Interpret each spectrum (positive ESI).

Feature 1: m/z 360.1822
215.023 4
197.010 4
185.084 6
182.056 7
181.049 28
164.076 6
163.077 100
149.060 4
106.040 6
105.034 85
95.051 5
[M+NH4]+ of C20H22O5; best candidate, uncertain: Di(propylene glycol) dibenzoate, CC(COCC(C)OC(=O)c1ccccc1)OC(=O)c1ccccc1. Confidence 0.61. RT 137 s.
Peak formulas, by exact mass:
  95.051: C6H7O+
  105.034: C7H5O+
  163.077: C10H11O2+
  181.049: C9H9O4+
Candidates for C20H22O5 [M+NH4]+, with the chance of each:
  Di(propylene glycol) dibenzoate, CC(COCC(C)OC(=O)c1ccccc1)OC(=O)c1ccccc1, p=0.61
  2-(2-benzoyloxypropoxy)propyl benzoate, CC(COC(=O)c1ccccc1)OCC(C)OC(=O)c1ccccc1, p=0.14
  2-(1-benzoyloxypropan-2-yloxy)propyl benzoate, CC(COC(=O)c1ccccc1)OC(C)COC(=O)c1ccccc1, p=0.06
  3-(3-benzoyloxypropoxy)propyl benzoate, O=C(OCCCOCCCOC(=O)c1ccccc1)c1ccccc1, p=0.04
  something else, p=0.15

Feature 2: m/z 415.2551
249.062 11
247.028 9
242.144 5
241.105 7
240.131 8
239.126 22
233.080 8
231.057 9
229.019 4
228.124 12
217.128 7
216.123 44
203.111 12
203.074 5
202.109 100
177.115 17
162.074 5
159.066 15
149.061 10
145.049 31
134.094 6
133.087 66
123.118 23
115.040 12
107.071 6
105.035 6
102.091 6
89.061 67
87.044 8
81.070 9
Ion formula probably C18H39O10+. Much of the strong signal is not assigned to this ion. RT 179 s.

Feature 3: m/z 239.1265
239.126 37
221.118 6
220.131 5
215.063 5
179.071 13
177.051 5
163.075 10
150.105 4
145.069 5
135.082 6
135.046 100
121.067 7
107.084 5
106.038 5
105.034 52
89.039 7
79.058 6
Ion formula probably C13H19O4+. A better scan would help confirm this. Confidence 0.65. RT 177 s.
Peak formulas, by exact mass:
  89.039: C7H5+
  105.034: C7H5O+
  107.084: C8H11+
  121.067: C8H9O+
  135.046: C8H7O2+
  135.082: C9H11O+
  163.075: C10H11O2+ (loss of C3H8O2)
  179.071: C10H11O3+ (loss of C3H8O)
  221.118: C13H17O3+ (loss of H2O)
  239.126: C13H19O4+ (precursor)

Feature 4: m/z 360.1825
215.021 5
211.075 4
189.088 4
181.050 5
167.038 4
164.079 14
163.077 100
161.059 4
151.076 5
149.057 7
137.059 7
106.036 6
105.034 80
[M+NH4]+ of C20H22O5; best candidate, uncertain: Di(propylene glycol) dibenzoate, CC(COCC(C)OC(=O)c1ccccc1)OC(=O)c1ccccc1. Confidence 0.62. RT 176 s.
Peak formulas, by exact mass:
  105.034: C7H5O+
  137.059: C8H9O2+
  151.076: C9H11O2+
  163.077: C10H11O2+
  181.050: C9H9O4+
  211.075: C14H11O2+
Candidates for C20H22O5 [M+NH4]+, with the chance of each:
  Di(propylene glycol) dibenzoate, CC(COCC(C)OC(=O)c1ccccc1)OC(=O)c1ccccc1, p=0.62
  2-(2-benzoyloxypropoxy)propyl benzoate, CC(COC(=O)c1ccccc1)OCC(C)OC(=O)c1ccccc1, p=0.14
  2-(1-benzoyloxypropan-2-yloxy)propyl benzoate, CC(COC(=O)c1ccccc1)OC(C)COC(=O)c1ccccc1, p=0.06
  3-(3-benzoyloxypropoxy)propyl benzoate, O=C(OCCCOCCCOC(=O)c1ccccc1)c1ccccc1, p=0.04
  something else, p=0.14

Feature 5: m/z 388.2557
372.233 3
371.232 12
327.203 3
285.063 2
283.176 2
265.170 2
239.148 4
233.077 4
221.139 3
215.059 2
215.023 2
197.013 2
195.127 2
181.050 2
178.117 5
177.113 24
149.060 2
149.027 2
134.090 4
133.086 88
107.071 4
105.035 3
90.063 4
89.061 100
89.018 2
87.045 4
Likely Octaethylene glycol, OCCOCCOCCOCCOCCOCCOCCOCCO (C16H34O9, [M+NH4]+). Confidence 0.88. RT 170 s.
Peak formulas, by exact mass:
  89.061: C4H9O2+
  133.086: C6H13O3+
  177.113: C8H17O4+
  371.232: C16H35O9+ (loss of NH3)
Candidates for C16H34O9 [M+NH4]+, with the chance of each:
  Octaethylene glycol, OCCOCCOCCOCCOCCOCCOCCOCCO, p=0.88
  something else, p=0.12

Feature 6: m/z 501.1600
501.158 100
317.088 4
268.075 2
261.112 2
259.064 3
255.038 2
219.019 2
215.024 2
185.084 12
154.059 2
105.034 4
Tentatively Kelampayoside A, COc1cc(OC2OC(COC3OCC(O)(CO)C3O)C(O)C(O)C2O)cc(OC)c1OC or a related isomer (C20H30O13, [M+Na]+). A better scan would help confirm this. Confidence 0.57. RT 148 s.
Peak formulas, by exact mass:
  105.034: C7H5O+
  185.084: C9H13O4+
  255.038: C7H11O10+
  501.158: C20H30NaO13+ (precursor)

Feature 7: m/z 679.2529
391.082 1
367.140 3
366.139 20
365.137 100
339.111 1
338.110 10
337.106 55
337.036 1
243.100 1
Tentative formulas, best first: C40H39O10+ 0.13. RT 135 s.

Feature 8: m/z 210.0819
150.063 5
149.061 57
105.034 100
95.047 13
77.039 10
Likely formula C11H12O4 ([M+H]+, ion C11H13O4+). The selected precursor is its M+1 isotope peak. Confidence 0.81. RT 138 s.

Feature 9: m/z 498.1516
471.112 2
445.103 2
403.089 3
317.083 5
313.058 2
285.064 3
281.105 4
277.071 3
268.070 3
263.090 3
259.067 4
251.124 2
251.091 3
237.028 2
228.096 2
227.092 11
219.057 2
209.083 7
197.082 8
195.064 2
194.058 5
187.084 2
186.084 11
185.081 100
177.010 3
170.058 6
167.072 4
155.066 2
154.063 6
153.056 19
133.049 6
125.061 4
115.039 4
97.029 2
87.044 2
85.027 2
Ion formula probably C19H29N3NaO9S+. Another ion of the same compound would help confirm this. Confidence 0.72. RT 151 s.
Peak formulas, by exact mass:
  115.039: C5H7O3+
  133.049: C5H9O4+
  153.056: C8H9O3+
  197.082: C10H13O4+

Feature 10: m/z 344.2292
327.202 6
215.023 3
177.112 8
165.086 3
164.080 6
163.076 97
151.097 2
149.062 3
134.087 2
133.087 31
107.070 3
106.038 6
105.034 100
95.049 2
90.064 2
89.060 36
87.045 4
Likely heptaethylene glycol, OCCOCCOCCOCCOCCOCCOCCO (C14H30O8, [M+NH4]+). Class: Organooxygen compounds. Confidence 0.88. RT 156 s.
Peak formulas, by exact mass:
  89.060: C4H9O2+
  105.034: C7H5O+
  133.087: C6H13O3+
  163.076: C10H11O2+
  177.112: C8H17O4+
  327.202: C14H31O8+ (loss of NH3)
Candidates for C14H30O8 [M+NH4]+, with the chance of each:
  heptaethylene glycol, OCCOCCOCCOCCOCCOCCOCCO, p=0.88
  something else, p=0.12

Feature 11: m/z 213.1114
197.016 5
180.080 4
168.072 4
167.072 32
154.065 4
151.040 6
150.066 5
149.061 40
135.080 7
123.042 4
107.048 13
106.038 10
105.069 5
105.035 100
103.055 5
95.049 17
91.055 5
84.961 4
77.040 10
Likely formula C11H16O4 ([M+H]+, ion C11H17O4+). Confidence 0.86. RT 147 s.
Peak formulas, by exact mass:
  77.040: C6H5+
  91.055: C7H7+
  95.049: C6H7O+
  103.055: C8H7+
  105.035: C7H5O+
  105.069: C8H9+
  107.048: C7H7O+
  135.080: C9H11O+ (loss of C2H6O3)
  149.061: C9H9O2+ (loss of C2H8O2)
  151.040: C8H7O3+ (loss of C3H10O)
  167.072: C9H11O3+ (loss of C2H6O)
Candidates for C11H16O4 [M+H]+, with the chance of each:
  4-(3-hydroxypropyl)-2,6-dimethoxyphenol, COc1cc(CCCO)cc(OC)c1O, p=0.11
  2-[2-hydroxyethoxy(phenyl)methoxy]ethanol, OCCOC(OCCO)c1ccccc1, p=0.04
  something else, p=0.85

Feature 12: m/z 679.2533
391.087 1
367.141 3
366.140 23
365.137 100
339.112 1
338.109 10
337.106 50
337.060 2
Tentative formulas, best first: C40H39O10+ 0.14. RT 166 s.

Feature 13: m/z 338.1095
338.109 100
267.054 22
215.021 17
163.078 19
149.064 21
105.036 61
Ion formula probably C18H18NaO5+. The selected precursor is its M+1 isotope peak. RT 153 s.

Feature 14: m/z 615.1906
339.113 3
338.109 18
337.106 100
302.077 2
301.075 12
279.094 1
Unknown. RT 156 s.

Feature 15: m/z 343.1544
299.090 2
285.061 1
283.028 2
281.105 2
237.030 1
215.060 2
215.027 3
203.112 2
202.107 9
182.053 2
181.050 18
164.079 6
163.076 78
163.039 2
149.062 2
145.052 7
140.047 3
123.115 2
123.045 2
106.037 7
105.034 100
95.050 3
[M+H]+ of C20H22O5; best candidate, uncertain: Di(propylene glycol) dibenzoate, CC(COCC(C)OC(=O)c1ccccc1)OC(=O)c1ccccc1. Confidence 0.58. RT 176 s.
Peak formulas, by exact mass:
  105.034: C7H5O+
  145.052: C6H9O4+
  163.076: C10H11O2+
  181.050: C9H9O4+
Candidates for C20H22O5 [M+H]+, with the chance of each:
  Di(propylene glycol) dibenzoate, CC(COCC(C)OC(=O)c1ccccc1)OC(=O)c1ccccc1, p=0.58
  2-(2-benzoyloxypropoxy)propyl benzoate, CC(COC(=O)c1ccccc1)OCC(C)OC(=O)c1ccccc1, p=0.11
  3-(3-benzoyloxypropoxy)propyl benzoate, O=C(OCCCOCCCOC(=O)c1ccccc1)c1ccccc1, p=0.10
  2-(1-benzoyloxypropan-2-yloxy)propyl benzoate, CC(COC(=O)c1ccccc1)OC(C)COC(=O)c1ccccc1, p=0.09
  something else, p=0.12

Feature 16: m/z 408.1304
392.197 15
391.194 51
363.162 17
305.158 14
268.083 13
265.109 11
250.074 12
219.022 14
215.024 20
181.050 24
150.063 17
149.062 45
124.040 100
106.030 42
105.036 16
Likely formula C19H21NO9 ([M+H]+, ion C19H22NO9+). Confidence 0.71. RT 168 s.
Peak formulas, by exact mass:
  105.036: C7H5O+
  106.030: C6H4NO+
  124.040: C6H6NO2+
  181.050: C9H9O4+
  250.074: C12H12NO5+
  265.109: C14H17O5+
  268.083: C12H14NO6+

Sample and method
Species: Homo sapiens
Mass spectrometer: maXis
Preparation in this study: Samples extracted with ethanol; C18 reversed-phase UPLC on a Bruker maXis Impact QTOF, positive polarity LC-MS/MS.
Clinical group: healthy late preterm infant
Method: C18 RP-UPLC maXis Impact positive mode
Material: oral cavity swab
Accession: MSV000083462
